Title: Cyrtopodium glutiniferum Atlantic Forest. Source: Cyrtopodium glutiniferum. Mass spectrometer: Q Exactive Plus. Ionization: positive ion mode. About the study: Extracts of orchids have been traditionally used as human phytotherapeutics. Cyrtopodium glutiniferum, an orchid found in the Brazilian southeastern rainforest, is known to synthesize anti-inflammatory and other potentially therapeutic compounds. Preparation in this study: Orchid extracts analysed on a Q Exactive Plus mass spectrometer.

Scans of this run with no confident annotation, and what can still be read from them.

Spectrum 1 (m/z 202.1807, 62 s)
62.061 | 26% (C2H8NO+ loss of C9H16O)
70.066 | 7% (C4H8N+ loss of C7H16O2)
71.061 | 2%
84.045 | 5% (C4H6NO+ loss of C7H18O)
84.082 | 13% (C5H10N+ tetrahydropyridinium (piperidine type))
85.066 | 7% (C5H9O+ loss of C6H15NO)
86.097 | 3%
98.061 | 5% (C5H8NO+ loss of C6H16O)
102.092 | 75% (C5H12NO+ loss of C6H12O)
103.096 | 5%
114.055 | 3%
123.117 | 4% (C9H15+ loss of C2H9NO2)
130.051 | 5%
130.087 | 2%
140.108 | 6% (C8H14NO+ loss of C3H10O)
142.087 | 7%
144.066 | 3%
146.118 | 2%
156.066 | 3%
184.098 | 2%
202.181 | 100% (precursor)
Assignment: Likely 4-Hydroxy-1-(2-hydroxyethyl)-2,2,6,6-tetramethylpiperidine, CC1(C)CC(O)CC(C)(C)N1CCO (C11H23NO2, [M+H]+). Likely class: Piperidines.
Possible structures for C11H23NO2 [M+H]+ (probability): 4-Hydroxy-1-(2-hydroxyethyl)-2,2,6,6-tetramethylpiperidine, CC1(C)CC(O)CC(C)(C)N1CCO (74%); 1-(2-hydroxyethyl)-2,2,5,6-tetramethylpiperidin-4-ol, CC1C(O)CC(C)(C)N(CCO)C1C (4%); 1-(2-hydroxyethyl)-2,2,5,5-tetramethylpiperidin-4-ol, CC1(C)CN(CCO)C(C)(C)CC1O (4%); other (18%)

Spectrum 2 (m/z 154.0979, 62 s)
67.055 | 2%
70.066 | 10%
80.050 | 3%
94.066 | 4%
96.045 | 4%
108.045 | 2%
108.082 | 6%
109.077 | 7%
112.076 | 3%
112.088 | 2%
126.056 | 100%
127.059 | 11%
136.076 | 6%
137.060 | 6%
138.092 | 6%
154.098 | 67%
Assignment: Ion formula C7H12N3O+; adduct and structure open.

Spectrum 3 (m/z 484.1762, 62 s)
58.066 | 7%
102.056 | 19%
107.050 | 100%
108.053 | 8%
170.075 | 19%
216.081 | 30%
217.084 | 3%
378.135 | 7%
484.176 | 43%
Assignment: Small ions: 107.050 C7H7O+, 102.056 C4H8NO2+. Ranked ion formulas (unconfirmed): C21H30N3O8S+, score 0.21.

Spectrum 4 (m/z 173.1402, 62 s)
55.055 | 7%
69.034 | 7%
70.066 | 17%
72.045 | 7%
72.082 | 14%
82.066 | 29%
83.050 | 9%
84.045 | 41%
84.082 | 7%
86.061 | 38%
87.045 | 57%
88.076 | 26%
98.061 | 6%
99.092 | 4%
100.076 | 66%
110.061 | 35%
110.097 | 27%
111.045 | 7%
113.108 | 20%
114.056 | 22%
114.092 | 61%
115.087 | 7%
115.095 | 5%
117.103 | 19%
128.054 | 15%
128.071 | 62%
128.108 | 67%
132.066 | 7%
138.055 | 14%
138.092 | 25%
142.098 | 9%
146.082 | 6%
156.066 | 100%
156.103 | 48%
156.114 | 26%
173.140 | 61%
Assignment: Tentative composition C7H17N4O+.

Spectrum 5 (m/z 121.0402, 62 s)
66.035 | 3% (C4H4N+ loss of C2HNO)
93.045 | 45% (C5H5N2+ loss of CO)
94.049 | 4%
94.066 | 1%
121.040 | 100% (precursor)
Assignment: Likely formula C6H4N2O ([M+H]+, ion C6H5N2O+).

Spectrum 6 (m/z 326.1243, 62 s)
69.034 | 9% (C4H5O+)
85.029 | 8% (C4H5O2+)
87.032 | 8%
91.055 | 4% (C7H7+)
95.050 | 4% (C6H7O+)
97.029 | 12% (C5H5O2+)
98.985 | 6%
99.045 | 4% (C5H7O2+)
107.050 | 17% (C7H7O+)
112.040 | 6% (C5H6NO2+)
119.050 | 19% (C8H7O+)
121.065 | 7% (C8H9O+)
123.045 | 33% (C7H7O2+)
124.048 | 3%
127.040 | 10% (C6H7O3+ loss of C9H13NO4)
136.076 | 31% (C8H10NO+ loss of C7H10O6)
143.058 | 4%
144.066 | 7% (C6H10NO3+ loss of C9H10O4)
146.061 | 4% (C9H8NO+ loss of C6H12O6)
147.045 | 16% (C9H7O2+ loss of C6H13NO5)
148.076 | 35% (C9H10NO+ loss of C6H10O6)
149.080 | 4%
160.076 | 6% (C10H10NO+ loss of C5H10O6)
161.069 | 5%
165.055 | 26% (C9H9O3+ loss of C6H11NO4)
165.103 | 5%
182.082 | 19% (C9H12NO3+ loss of C6H8O4)
194.082 | 10% (C10H12NO3+ loss of C5H8O4)
237.124 | 3%
262.108 | 5% (C14H16NO4+ loss of CH2O2 + H2O)
280.119 | 28% (C14H18NO5+ loss of CH2O2)
281.122 | 6%
298.129 | 4% (C14H20NO6+ loss of CO)
308.114 | 31% (C15H18NO6+ loss of H2O)
309.117 | 6%
326.124 | 100% (precursor)
Assignment: [M+H-H2O]+ of C15H21NO8; probably N-Fructosyl tyrosine, O=C(O)C(Cc1ccc(O)cc1)NCC1(O)OC(CO)C(O)C1O or a near isomer. Likely class: Carboxylic acids and derivatives.
Possible structures for C15H21NO8 [M+H-H2O]+ (probability): N-Fructosyl tyrosine, O=C(O)C(Cc1ccc(O)cc1)NCC1(O)OC(CO)C(O)C1O (25%); N-(1-deoxy-fructopyranos-1-yl)-tyrosine betaine, O=C(O)C(Cc1ccc(O)cc1)NCC1(O)OCC(O)C(O)C1O (12%); O=C(O)C(Cc1ccc(O)cc1)NCC(=O)C(O)C(O)C(O)CO (8%); O=C(O)C(Cc1ccc(O)cc1)NC1(CO)OC(CO)C(O)C1O (7%); other (48%)

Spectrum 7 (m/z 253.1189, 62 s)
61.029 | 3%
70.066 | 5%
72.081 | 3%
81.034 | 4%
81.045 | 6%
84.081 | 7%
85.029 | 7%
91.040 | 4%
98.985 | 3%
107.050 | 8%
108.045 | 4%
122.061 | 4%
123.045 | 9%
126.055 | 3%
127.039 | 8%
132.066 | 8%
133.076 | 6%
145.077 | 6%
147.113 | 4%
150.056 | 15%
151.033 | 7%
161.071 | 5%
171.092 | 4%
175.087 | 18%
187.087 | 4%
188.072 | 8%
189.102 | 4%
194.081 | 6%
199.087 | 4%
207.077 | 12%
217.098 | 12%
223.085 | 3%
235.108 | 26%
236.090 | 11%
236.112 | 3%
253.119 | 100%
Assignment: Losses from the precursor: H2O to 235.108, 2 H2O to 217.098, C2H6O to 207.077, CH2O2 + H2O to 189.102. Small ions: 145.077 C9H9N2+, 132.066 C5H10NO3+, 127.039 C6H7O3+, 126.055 C6H8NO2+, 123.045 C7H7O2+, 122.061 C7H8NO+, 108.045 C6H6NO+, 107.050 C7H7O+, 91.040 C3H7O3+, 85.029 C4H5O2+, 84.081 C5H10N+, 81.045 C4H5N2+, 81.034 C5H5O+, 72.081 C4H10N+, 61.029 C2H5O2+. Often a marker: 84.081 (lysine or pipecolate immonium); isomers are possible.

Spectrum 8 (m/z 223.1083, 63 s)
56.050 | 14% (C3H6N+ loss of C8H9NO3)
69.034 | 8% (C4H5O+ loss of C7H10N2O2)
71.050 | 6% (C4H7O+ loss of C7H8N2O2)
72.045 | 7% (C3H6NO+ loss of C8H9NO2)
74.061 | 13% (C3H8NO+ loss of C8H7NO2)
81.034 | 13% (C5H5O+ loss of C6H10N2O2)
85.029 | 16% (C4H5O2+ loss of C7H10N2O)
86.061 | 17% (C4H8NO+ loss of C7H7NO2)
97.029 | 12% (C5H5O2+ loss of C6H10N2O)
98.061 | 6% (C5H8NO+ loss of C6H7NO2)
99.045 | 8% (C5H7O2+ loss of C6H8N2O)
107.061 | 10% (C6H7N2+ loss of C5H8O3)
108.045 | 9% (C6H6NO+ loss of C5H9NO2)
108.081 | 13% (C7H10N+ loss of C4H5NO3)
109.029 | 7% (C6H5O2+ loss of C5H10N2O)
126.056 | 5% (C6H8NO2+ loss of C5H7NO)
127.040 | 10% (C6H7O3+ loss of C5H8N2)
132.069 | 6%
132.081 | 7% (C9H10N+ loss of C2H5NO3)
135.056 | 12% (C7H7N2O+ loss of C4H8O2)
136.043 | 9%
152.071 | 6% (C8H10NO2+ loss of C3H5NO)
158.082 | 7% (C7H12NO3+ loss of C4H3N)
161.060 | 28% (C10H9O2+ loss of CH6N2O)
161.072 | 7% (C9H9N2O+ loss of C2H6O2)
164.071 | 9% (C9H10NO2+ loss of C2H5NO)
175.087 | 11% (C10H11N2O+ loss of CH4O2)
176.071 | 6% (C10H10NO2+ loss of CH5NO)
178.087 | 81% (C10H12NO2+ loss of CH3NO)
180.102 | 16% (C10H14NO2+ loss of HNCO)
182.049 | 19%
188.092 | 16%
205.095 | 18%
206.082 | 17% (C11H12NO3+ loss of NH3)
206.103 | 34%
223.108 | 100% (precursor)
Assignment: Likely formula C11H14N2O3 ([M+H]+, ion C11H15N2O3+).

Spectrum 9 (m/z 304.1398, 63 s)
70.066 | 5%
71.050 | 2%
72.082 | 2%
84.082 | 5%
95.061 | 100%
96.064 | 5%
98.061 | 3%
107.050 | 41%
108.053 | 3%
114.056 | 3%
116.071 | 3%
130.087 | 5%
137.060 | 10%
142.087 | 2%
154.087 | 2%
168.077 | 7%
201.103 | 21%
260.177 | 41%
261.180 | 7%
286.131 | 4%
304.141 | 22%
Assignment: Ion formula C13H22NO7+; adduct and structure open. This scan alone may not settle the call. Some main peaks are unassigned, so the spectrum may be mixed.

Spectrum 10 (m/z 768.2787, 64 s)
61.029 | 3%
69.034 | 19% (C4H5O+)
73.029 | 2%
81.034 | 17% (C5H5O+)
85.029 | 49% (C4H5O2+)
97.029 | 23% (C5H5O2+)
99.045 | 10% (C5H7O2+)
109.029 | 45% (C6H5O2+)
110.032 | 2%
127.040 | 48% (C6H7O3+)
128.043 | 3%
139.039 | 3%
145.050 | 19% (C6H9O4+)
163.061 | 11% (C6H11O5+)
169.050 | 2%
173.045 | 2%
187.061 | 100% (C8H11O5+)
188.064 | 8%
205.071 | 86% (C8H13O6+)
206.075 | 7%
247.083 | 3%
325.115 | 3%
331.103 | 9% (C14H19O9+)
349.114 | 15% (C14H21O10+)
350.116 | 2%
367.124 | 7%
391.125 | 8% (C16H23O11+)
553.177 | 3%
Assignment: [M+NH4]+ of C28H46O23; a weak lead is CC(=O)OCC1OC(O)C(O)C(OC2OC(CO)C(O)C(OC3OC(CO)C(O)C(OC(C)=O)C3OC3OC(CO)C(O)C(O)C3O)C2O)C1O or something close to it.

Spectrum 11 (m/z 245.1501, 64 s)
70.066 | 60% (C4H8N+ loss of C7H13NO4)
72.082 | 10% (C4H10N+ loss of C7H11NO4)
80.050 | 24% (C5H6N+ loss of C6H15NO4)
81.046 | 12% (C4H5N2+ loss of C7H16O4)
82.066 | 19% (C5H8N+ loss of C6H13NO4)
84.045 | 11% (C4H6NO+ loss of C7H15NO3)
84.082 | 15% (C5H10N+ loss of C6H11NO4)
86.097 | 21% (C5H12N+ loss of C6H9NO4)
95.061 | 28% (C5H7N2+ loss of C6H14O4)
97.029 | 8% (C5H5O2+ loss of C6H16N2O2)
107.061 | 17% (C6H7N2+ loss of C5H14O4)
112.088 | 18%
124.076 | 18% (C7H10NO+ loss of C4H11NO3)
126.055 | 11% (C6H8NO2+ loss of C5H13NO2)
126.092 | 7% (C7H12NO+ loss of C4H9NO3)
128.071 | 11% (C6H10NO2+ loss of C5H11NO2)
130.066 | 9% (C9H8N+ loss of C2H13NO4)
132.069 | 7%
141.103 | 11% (C7H13N2O+ loss of C4H8O3)
142.087 | 10% (C7H12NO2+ loss of C4H9NO2)
145.076 | 8% (C9H9N2+ loss of C2H12O4)
147.092 | 19% (C9H11N2+ loss of C2H10O4)
154.087 | 7% (C8H12NO2+ loss of C3H9NO2)
157.076 | 12% (C10H9N2+ loss of CH12O4)
159.080 | 9%
172.085 | 7%
174.103 | 100%
175.107 | 14%
187.108 | 14% (C8H15N2O3+ loss of C3H6O)
200.082 | 29%
200.129 | 17% (C10H18NO3+ loss of CH3NO)
202.098 | 34%
218.093 | 7%
228.075 | 8%
228.124 | 20% (C11H18NO4+ loss of NH3)
229.119 | 12% (C10H17N2O4+ loss of CH4)
Assignment: Tentative composition C11H21N2O4+.

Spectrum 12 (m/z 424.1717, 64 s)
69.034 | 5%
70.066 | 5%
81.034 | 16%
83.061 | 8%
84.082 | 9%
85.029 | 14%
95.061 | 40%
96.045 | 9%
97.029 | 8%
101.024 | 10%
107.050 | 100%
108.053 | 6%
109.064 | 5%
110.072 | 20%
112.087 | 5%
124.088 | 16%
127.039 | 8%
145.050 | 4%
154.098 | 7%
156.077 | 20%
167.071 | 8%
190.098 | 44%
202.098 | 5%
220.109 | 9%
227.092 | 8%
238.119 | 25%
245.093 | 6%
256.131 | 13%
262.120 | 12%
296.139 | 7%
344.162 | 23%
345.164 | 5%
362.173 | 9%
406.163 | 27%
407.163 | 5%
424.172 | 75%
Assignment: Losses from the precursor: H2O to 406.163, C6H10O5 to 262.120. Ranked ion formulas (unconfirmed): C19H26N3O8+, score 0.50. If right, neutral C19H25N3O8, [M+H]+. Assuming C19H26N3O8+: fragment formulas: 406.163 C19H24N3O7+, 362.173 C18H24N3O5+, 344.162 C18H22N3O4+, 262.120 C13H16N3O3+, 256.131 C11H18N3O4+, 245.093 C13H13N2O3+, 238.119 C11H16N3O3+, 227.092 C11H15O5+, 220.109 C11H14N3O2+, 202.098 C11H12N3O+, 190.098 C10H12N3O+, 167.071 C9H11O3+, 156.077 C6H10N3O2+, 154.098 C7H12N3O+, 145.050 C6H9O4+, 127.039 C6H7O3+, 124.088 C6H10N3+, 112.087 C5H10N3+, 110.072 C5H8N3+, 107.050 C7H7O+, 101.024 C4H5O3+, 97.029 C5H5O2+, 96.045 C5H6NO+, 95.061 C5H7N2+, 85.029 C4H5O2+, 84.082 C5H10N+, 83.061 C4H7N2+, 81.034 C5H5O+, 70.066 C4H8N+, 69.034 C4H5O+.

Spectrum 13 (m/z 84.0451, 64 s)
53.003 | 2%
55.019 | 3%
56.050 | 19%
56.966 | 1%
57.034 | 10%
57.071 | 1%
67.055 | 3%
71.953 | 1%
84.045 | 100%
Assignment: Losses from the precursor: HCN to 57.034, CO to 56.050, CH5N to 53.003.

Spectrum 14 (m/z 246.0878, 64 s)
70.066 | 100% (C4H8N+ loss of C8H4N2O3)
71.069 | 6%
72.082 | 9%
80.050 | 16% (C5H6N+ loss of C7H6N2O3)
81.046 | 8% (C4H5N2+ loss of C8H7NO3)
82.066 | 12% (C5H8N+ loss of C7H4N2O3)
84.045 | 8% (C4H6NO+ loss of C8H6N2O2)
84.082 | 14%
86.097 | 15%
95.061 | 22% (C5H7N2+ loss of C7H5NO3)
97.029 | 6% (C5H5O2+ loss of C7H7N3O)
107.061 | 9% (C6H7N2+ loss of C6H5NO3)
108.045 | 8% (C6H6NO+ loss of C6H6N2O2)
112.088 | 30%
124.076 | 10%
126.056 | 8% (C6H8NO2+ loss of C6H4N2O)
126.092 | 6%
127.040 | 5% (C6H7O3+ loss of C6H5N3)
128.071 | 6%
130.066 | 6% (C9H8N+ loss of C3H4N2O3)
141.102 | 6%
142.087 | 6%
145.075 | 6%
147.092 | 11% (C9H11N2+ loss of C3HNO3)
154.087 | 7%
157.076 | 8% (C10H9N2+ loss of C2H3NO3)
174.103 | 58% (C10H12N3+ loss of C2O3)
175.107 | 5%
187.108 | 6%
200.081 | 16%
200.129 | 12%
202.098 | 22% (C11H12N3O+ loss of CO2)
228.076 | 6%
228.124 | 19%
229.119 | 6%
246.088 | 77% (precursor)
Assignment: Tentative composition C12H12N3O3+.

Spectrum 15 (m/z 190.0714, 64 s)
55.019 | 4%
56.050 | 4% (C3H6N+ loss of C4H6O5)
69.034 | 3%
69.071 | 4%
70.066 | 4%
76.040 | 4%
83.014 | 3%
84.045 | 60% (C4H6NO+ loss of C3H6O4)
84.082 | 26% (C5H10N+ loss of C2H2O5)
85.029 | 4%
85.048 | 4%
87.045 | 19% (C4H7O2+ loss of C3H5NO3)
88.076 | 4%
98.061 | 4%
98.097 | 8%
102.056 | 28% (C4H8NO2+ loss of C3H4O3)
103.040 | 3%
112.076 | 36% (C6H10NO+ loss of CH2O4)
113.080 | 4%
115.039 | 4%
116.071 | 4%
126.092 | 3%
130.050 | 100% (C5H8NO3+ loss of C2H4O2)
130.087 | 19%
131.054 | 8%
131.091 | 4%
132.030 | 3%
132.092 | 5%
140.071 | 3%
144.066 | 5% (C6H10NO3+ loss of CH2O2)
144.102 | 74%
145.106 | 8%
148.061 | 16% (C5H10NO4+ loss of C2H2O)
154.086 | 3%
172.061 | 3%
172.098 | 7%
Assignment: [M+H]+ of C7H11NO5; best candidate, uncertain: N-acetyl-dl-glutamic acid, CC(=O)NC(CCC(=O)O)C(=O)O. Likely class: Carboxylic acids and derivatives.
Possible structures for C7H11NO5 [M+H]+ (probability): N-acetyl-dl-glutamic acid, CC(=O)NC(CCC(=O)O)C(=O)O (55%); other (45%)

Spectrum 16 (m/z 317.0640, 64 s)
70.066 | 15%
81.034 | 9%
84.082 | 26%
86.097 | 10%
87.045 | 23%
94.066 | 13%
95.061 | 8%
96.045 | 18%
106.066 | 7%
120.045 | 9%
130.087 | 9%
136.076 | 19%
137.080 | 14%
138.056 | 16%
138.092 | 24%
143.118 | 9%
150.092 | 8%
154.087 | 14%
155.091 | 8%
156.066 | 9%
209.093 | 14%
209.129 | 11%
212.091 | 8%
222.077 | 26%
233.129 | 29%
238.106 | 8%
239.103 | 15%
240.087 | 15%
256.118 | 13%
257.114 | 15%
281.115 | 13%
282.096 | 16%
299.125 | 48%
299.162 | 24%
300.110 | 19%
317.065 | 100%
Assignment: Small ions: 156.066 C7H10NO3+, 154.087 C8H12NO2+, 138.092 C8H12NO+, 138.056 C7H8NO2+, 136.076 C8H10NO+, 130.087 C6H12NO2+, 120.045 C7H6NO+, 106.066 C7H8N+, 96.045 C5H6NO+, 95.061 C5H7N2+, 94.066 C6H8N+, 87.045 C4H7O2+, 86.097 C5H12N+, 84.082 C5H10N+, 81.034 C5H5O+. Often a marker: 136.076 (tyrosine immonium), 86.097 (leucine or isoleucine immonium), 84.082 (lysine or pipecolate immonium); isomers are possible.
